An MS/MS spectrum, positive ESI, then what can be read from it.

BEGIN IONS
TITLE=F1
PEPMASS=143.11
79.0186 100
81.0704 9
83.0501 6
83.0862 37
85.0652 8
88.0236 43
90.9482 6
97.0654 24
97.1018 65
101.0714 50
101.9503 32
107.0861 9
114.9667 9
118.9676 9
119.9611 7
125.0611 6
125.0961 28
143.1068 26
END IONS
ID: Formula: undetermined. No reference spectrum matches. Observed at 369 s.

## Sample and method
MS platform: Q Exactive
This injection: material: mixture of 137 standard compounds; dose: 1 uM; run type: standard; method: Q Exactive
Dataset: 137 Standarts QE No Background
Tags: Calibration Curve, 137 Standards
